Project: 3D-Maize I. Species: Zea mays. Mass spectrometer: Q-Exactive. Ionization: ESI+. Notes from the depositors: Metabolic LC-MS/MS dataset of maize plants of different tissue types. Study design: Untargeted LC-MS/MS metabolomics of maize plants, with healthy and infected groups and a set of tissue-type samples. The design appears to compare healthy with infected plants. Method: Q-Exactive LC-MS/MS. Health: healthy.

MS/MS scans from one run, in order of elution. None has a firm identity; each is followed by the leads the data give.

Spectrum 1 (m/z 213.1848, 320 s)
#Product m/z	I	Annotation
81.0705	39	C6H9+ (C7H16O2 lost)
83.0504	12	C5H7O+ (C8H18O lost)
83.0861	86	C6H11+ (C7H14O2 lost)
85.0663	12
85.1027	21
88.0773	12
93.0703	21	C7H9+ (C6H16O2 lost)
95.0860	54	C7H11+ (C6H14O2 lost)
97.0653	16	C6H9O+ (C7H16O lost)
97.1016	100	C7H13+ (C6H12O2 lost)
98.1059	10
99.0819	9	C6H11O+ (C7H14O lost)
101.0603	34	C5H9O2+ (C8H16 lost)
107.0859	36	C8H11+ (C5H14O2 lost)
109.1028	30
111.0822	17
111.1184	42
121.1014	50
123.1186	14
125.0963	30	C8H13O+ (C5H12O lost)
135.1187	24
139.1117	24	C9H15O+ (C4H10O lost)
153.1658	10
177.1638	65	C13H21+ (2 H2O lost)
178.1700	12
195.1746	58	C13H23O+ (H2O lost)
196.1805	12
213.1881	16	C13H25O2+ (precursor)
Assignment: [M+H]+ of C13H24O2; a weak lead is delta-Tridecalactone, CCCCCCCCC1CCCC(=O)O1 or something close to it. Class: Lactones.

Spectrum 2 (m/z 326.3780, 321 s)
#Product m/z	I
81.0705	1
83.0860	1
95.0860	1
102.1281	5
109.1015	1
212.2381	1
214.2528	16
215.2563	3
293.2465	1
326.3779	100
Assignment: The ion is C22H48N+. A better scan would help confirm this.

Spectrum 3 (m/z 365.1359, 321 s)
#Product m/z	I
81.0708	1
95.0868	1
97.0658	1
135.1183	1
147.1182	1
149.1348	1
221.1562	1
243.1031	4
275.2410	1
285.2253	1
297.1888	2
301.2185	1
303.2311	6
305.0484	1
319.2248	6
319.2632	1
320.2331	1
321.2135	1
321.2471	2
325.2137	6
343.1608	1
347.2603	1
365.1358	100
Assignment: Tentative composition C20H22NaO5+. A better scan would help confirm this.

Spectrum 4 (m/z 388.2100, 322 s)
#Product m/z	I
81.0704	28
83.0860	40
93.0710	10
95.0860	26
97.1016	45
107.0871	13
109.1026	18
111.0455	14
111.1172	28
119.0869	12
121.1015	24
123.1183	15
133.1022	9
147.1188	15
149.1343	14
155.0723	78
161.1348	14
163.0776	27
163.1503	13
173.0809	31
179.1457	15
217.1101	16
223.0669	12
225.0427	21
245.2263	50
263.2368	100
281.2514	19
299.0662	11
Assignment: By mass alone: 133.1022 C10H13+, 121.1015 C9H13+, 119.0869 C9H11+, 111.1172 C8H15+, 97.1016 C7H13+, 95.0860 C7H11+, 93.0710 C7H9+, 83.0860 C6H11+, 81.0704 C6H9+.

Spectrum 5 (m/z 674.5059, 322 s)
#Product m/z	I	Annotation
85.1017	23	C6H13+
87.0446	9	C4H7O2+
89.0602	100	C4H9O2+
90.0645	4
97.1023	4
117.0913	9	C6H13O2+
133.0859	51	C6H13O3+
134.0911	5
155.1802	2
177.1122	15	C8H17O4+
221.1412	5
243.2363	7
287.2626	2
447.3518	2
657.4818	4
Assignment: [M+NH4]+ of C33H68O12; a weak lead is CCCCCCCCCCCOCCOCCOCCOCCOCCOCCOCCOCCOCCOCCOCCO or something close to it.
Chance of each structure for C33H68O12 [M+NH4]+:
- CCCCCCCCCCCOCCOCCOCCOCCOCCOCCOCCOCCOCCOCCOCCO, p=0.62
- none of these, p=0.38

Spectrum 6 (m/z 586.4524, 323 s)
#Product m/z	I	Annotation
85.1017	19	C6H13+
87.0455	6
89.0602	100	C4H9O2+
90.0645	5
97.1025	4
99.1184	4
107.0718	3
117.0912	8	C6H13O2+
133.0859	57	C6H13O3+
134.0910	4
155.1812	4
177.1121	19	C8H17O4+
199.2083	3
221.1415	4
243.2313	8
283.1801	2
287.2583	5	C17H35O3+
415.2541	4	C18H39O10+ (C11H25N lost)
447.3569	3
569.4263	8	C29H61O10+ (NH3 lost)
570.4402	2
Assignment: [M+NH4]+ of C29H60O10; a weak lead is CCCCCCCCCCCOCCOCCOCCOCCOCCOCCOCCOCCOCCO or something close to it. Class: Organooxygen compounds.
Chance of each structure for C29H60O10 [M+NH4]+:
- CCCCCCCCCCCOCCOCCOCCOCCOCCOCCOCCOCCOCCO, p=0.60
- none of these, p=0.40

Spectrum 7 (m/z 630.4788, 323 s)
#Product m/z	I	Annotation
83.0867	3
85.1017	17	C6H13+
87.0454	7	C4H7O2+
89.0602	100	C4H9O2+
90.0646	6
97.1027	4
99.1183	4
117.0912	9	C6H13O2+
131.0717	3
133.0860	56	C6H13O3+
134.0910	4
155.1812	4
177.1119	16
199.2086	3
221.1416	3
243.2359	4
283.1797	3
287.2621	4
447.3559	4
613.4532	5	C31H65O11+ (NH3 lost)
614.4663	3
Assignment: [M+NH4]+ of C31H64O11; a weak lead is CCCCCCCCCCCOCCOCCOCCOCCOCCOCCOCCOCCOCCOCCO or something close to it.
Chance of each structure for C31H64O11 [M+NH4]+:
- CCCCCCCCCCCOCCOCCOCCOCCOCCOCCOCCOCCOCCOCCO, p=0.58
- none of these, p=0.42

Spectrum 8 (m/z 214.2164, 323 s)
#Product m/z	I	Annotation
81.0713	3
83.0504	1	C5H7O+ (C8H21N lost)
83.0869	3	C6H11+ (C7H17NO lost)
85.1025	2	C6H13+ (C7H15NO lost)
87.0453	2
88.0767	1
93.0711	1	C7H9+ (C6H19NO lost)
95.0870	4	C7H11+ (C6H17NO lost)
97.0659	1
97.1025	4	C7H13+ (C6H15NO lost)
101.0612	4
105.0714	1
107.0868	1	C8H11+ (C5H17NO lost)
109.1027	2	C8H13+ (C5H15NO lost)
111.0455	1
111.0811	1
111.1178	2	C8H15+ (C5H13NO lost)
121.1028	2
125.0968	1
130.1227	21	C7H16NO+ (C6H12 lost)
131.1273	1
142.0926	1
155.0717	1
172.0777	1
177.1659	2
195.1772	3
197.1339	1
214.2164	100	C13H28NO+ (precursor)
Assignment: Tentative composition C13H28NO+. This spectrum alone may not be enough to confirm it.

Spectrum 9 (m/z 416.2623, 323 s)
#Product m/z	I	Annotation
81.0708	4
83.0861	100	C6H11+
84.0903	9
89.0608	2
95.0868	3
101.0976	11
109.1026	3
119.0870	7	C9H11+
121.1023	3
150.0562	6	C8H8NO2+
154.0918	2
155.1068	15	C9H15O2+
156.1123	2
173.1196	9
227.1312	10	C15H17NO+•
245.1383	14	C12H21O5+ (C9H17NO2 lost)
307.2690	7
325.2164	3
353.2719	3
371.2238	3
Assignment: Tentative composition C21H38NO7+. A better scan would help confirm this.

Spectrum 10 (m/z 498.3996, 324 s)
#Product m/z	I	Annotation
83.0870	3
85.1017	19	C6H13+
87.0454	4
89.0602	100	C4H9O2+
90.0645	4
97.1026	4
99.1184	3
107.0717	3
117.0925	5	C6H13O2+
133.0859	65	C6H13O3+
134.0891	5
155.1813	4
177.1120	19	C8H17O4+
178.1181	3
199.2087	4
221.1415	4
243.2326	8	C15H31O2+
283.1794	3
287.2629	6
327.2013	11	C14H31O8+ (C11H25N lost)
328.2091	2
447.3554	3
481.3735	15	C25H53O8+ (NH3 lost)
482.3766	5
Assignment: [M+NH4]+ of C25H52O8; a weak lead is CCCCCCCCCCCOCCOCCOCCOCCOCCOCCOCCO or something close to it.
Chance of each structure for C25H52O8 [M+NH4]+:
- CCCCCCCCCCCOCCOCCOCCOCCOCCOCCOCCO, p=0.56
- none of these, p=0.44

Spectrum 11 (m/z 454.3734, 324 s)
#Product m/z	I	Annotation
83.0868	2
85.1017	21	C6H13+
87.0455	3
89.0602	100	C4H9O2+
90.0645	5
97.1025	3
99.1186	3
107.0718	3
117.0928	3
133.0860	52	C6H13O3+
134.0910	5
155.1815	3
177.1122	18	C8H17O4+
178.1179	2
195.1255	3
239.1528	3
243.2318	8	C15H31O2+
283.1747	15
284.1837	3
287.2610	3
437.3466	18
438.3498	6
447.3574	3
Assignment: [M+NH4]+ of C23H48O7; a weak lead is CCCCCCCCCCCOCCOCCOCCOCCOCCOCCO or something close to it.
Chance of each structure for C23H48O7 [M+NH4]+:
- CCCCCCCCCCCOCCOCCOCCOCCOCCOCCO, p=0.66
- none of these, p=0.34

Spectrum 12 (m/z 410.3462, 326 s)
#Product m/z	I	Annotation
81.0712	11	C6H9+
83.0869	6	C6H11+
85.1026	20	C6H13+
89.0602	100
90.0643	6
95.0859	21	C7H11+
97.1026	6
109.1014	14	C8H13+
119.0870	7	C9H11+
121.1029	11
123.1173	12	C9H15+
133.0859	58
134.0904	5
135.1172	10	C10H15+
137.1342	9
149.1344	7
151.0976	4	C6H15O4+
163.1504	6
177.1120	14
184.0757	6
191.1804	4	C14H23+
239.1487	26
243.2353	6
259.2459	6
304.2686	7
343.2268	7
393.3201	30
394.3307	8
Assignment: Likely formula C21H44O6 ([M+NH4]+, ion C21H48NO6+). A better scan would help confirm this.
Chance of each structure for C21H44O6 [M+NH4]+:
- 2-[2-[2-[2-(2-undecoxyethoxy)ethoxy]ethoxy]ethoxy]ethanol, CCCCCCCCCCCOCCOCCOCCOCCOCCO, p=0.44
- none of these, p=0.56

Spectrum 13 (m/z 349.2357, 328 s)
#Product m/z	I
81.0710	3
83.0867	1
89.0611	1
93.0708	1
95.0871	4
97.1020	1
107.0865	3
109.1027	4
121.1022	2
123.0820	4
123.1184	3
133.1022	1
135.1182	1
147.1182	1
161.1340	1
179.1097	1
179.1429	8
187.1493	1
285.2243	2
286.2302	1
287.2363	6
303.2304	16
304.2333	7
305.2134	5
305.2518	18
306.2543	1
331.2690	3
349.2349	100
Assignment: Likely formula C19H34O4 ([M+Na]+, ion C19H34NaO4+).

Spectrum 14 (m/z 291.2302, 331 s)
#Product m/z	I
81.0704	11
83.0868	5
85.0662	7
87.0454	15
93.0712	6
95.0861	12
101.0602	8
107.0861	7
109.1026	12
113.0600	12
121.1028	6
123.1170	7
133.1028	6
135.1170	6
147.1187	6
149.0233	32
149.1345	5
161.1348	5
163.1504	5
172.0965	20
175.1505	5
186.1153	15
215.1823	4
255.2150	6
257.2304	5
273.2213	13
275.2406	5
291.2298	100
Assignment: Neutral losses: H2O to 273.2213. By mass alone: 135.1170 C10H15+, 123.1170 C9H15+, 101.0602 C5H9O2+, 95.0861 C7H11+, 81.0704 C6H9+.

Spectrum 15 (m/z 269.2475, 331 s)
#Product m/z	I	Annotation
81.0704	35	C6H9+ (C11H24O2 lost)
83.0861	22	C6H11+ (C11H22O2 lost)
85.0653	17	C5H9O+ (C12H24O lost)
85.1016	7	C6H13+ (C11H20O2 lost)
93.0702	9	C7H9+ (C10H24O2 lost)
95.0860	57	C7H11+ (C10H22O2 lost)
97.1016	21	C7H13+ (C10H20O2 lost)
99.0818	6	C6H11O+ (C11H22O lost)
102.1281	5
107.0858	11	C8H11+ (C9H22O2 lost)
109.1014	33	C8H13+ (C9H20O2 lost)
111.1170	7	C8H15+ (C9H18O2 lost)
113.0962	5	C7H13O+ (C10H20O lost)
121.1013	15	C9H13+ (C8H20O2 lost)
123.1169	21	C9H15+ (C8H18O2 lost)
135.1168	13	C10H15+ (C7H18O2 lost)
137.1324	11	C10H17+ (C7H16O2 lost)
149.1325	13
151.1482	8	C11H19+ (C6H14O2 lost)
163.1481	10
171.0830	6
177.1661	5
186.2215	32
213.1274	13
225.2213	7	C15H29O+ (C2H4O lost)
227.1430	7
233.2300	9
269.2474	100	C17H33O2+ (precursor)
Assignment: Likely formula C17H32O2 ([M+H]+, ion C17H33O2+).

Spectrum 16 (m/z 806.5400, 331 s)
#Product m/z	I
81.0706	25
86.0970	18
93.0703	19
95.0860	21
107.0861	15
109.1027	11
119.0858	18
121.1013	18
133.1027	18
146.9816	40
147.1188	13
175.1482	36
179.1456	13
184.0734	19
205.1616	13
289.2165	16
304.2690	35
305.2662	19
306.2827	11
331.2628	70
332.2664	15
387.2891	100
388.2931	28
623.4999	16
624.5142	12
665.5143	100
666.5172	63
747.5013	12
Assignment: Tentative composition C45H76NO11+.

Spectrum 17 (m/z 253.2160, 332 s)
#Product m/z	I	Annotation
81.0705	17	C6H9+ (C10H20O2 lost)
83.0860	15	C6H11+ (C10H18O2 lost)
85.0290	27	C4H5O2+ (C12H24 lost)
85.0654	5	C5H9O+ (C11H20O lost)
85.1017	6	C6H13+ (C10H16O2 lost)
87.0446	50	C4H7O2+ (C12H22 lost)
93.0703	5	C7H9+ (C9H20O2 lost)
95.0860	24	C7H11+ (C9H18O2 lost)
97.1016	17	C7H13+ (C9H16O2 lost)
101.0601	6	C5H9O2+ (C11H20 lost)
107.0859	5	C8H11+ (C8H18O2 lost)
109.1014	18	C8H13+ (C8H16O2 lost)
111.1171	5	C8H15+ (C8H14O2 lost)
113.0600	12	C6H9O2+ (C10H20 lost)
121.1013	7	C9H13+ (C7H16O2 lost)
123.1171	12	C9H15+ (C7H14O2 lost)
125.0962	8	C8H13O+ (C8H16O lost)
135.1169	6	C10H15+ (C6H14O2 lost)
137.1324	7	C10H17+ (C6H12O2 lost)
149.1326	5	C11H17+ (C5H12O2 lost)
172.0967	100
173.1004	9
186.1125	9
194.0789	8
213.0367	60
219.2107	5
235.2058	10	C16H27O+ (H2O lost)
253.2161	33	C16H29O2+ (precursor)
Assignment: The ion is C16H29O2+.

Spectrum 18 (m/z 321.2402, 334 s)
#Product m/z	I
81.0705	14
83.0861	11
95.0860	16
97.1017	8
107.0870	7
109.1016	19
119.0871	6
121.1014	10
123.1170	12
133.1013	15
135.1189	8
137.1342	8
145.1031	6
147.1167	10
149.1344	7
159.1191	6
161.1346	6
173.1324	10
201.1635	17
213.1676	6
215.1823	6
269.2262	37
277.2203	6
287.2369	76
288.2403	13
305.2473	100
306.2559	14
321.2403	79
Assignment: Tentative composition C18H34NaO3+.

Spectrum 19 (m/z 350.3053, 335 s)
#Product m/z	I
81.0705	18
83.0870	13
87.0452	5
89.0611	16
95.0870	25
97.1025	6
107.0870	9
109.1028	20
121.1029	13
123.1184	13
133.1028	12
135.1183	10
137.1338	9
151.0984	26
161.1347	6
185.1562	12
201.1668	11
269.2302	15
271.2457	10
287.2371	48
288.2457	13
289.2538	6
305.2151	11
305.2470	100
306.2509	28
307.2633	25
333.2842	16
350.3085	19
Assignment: The ion is C22H40NO2+. A better scan would help confirm this.
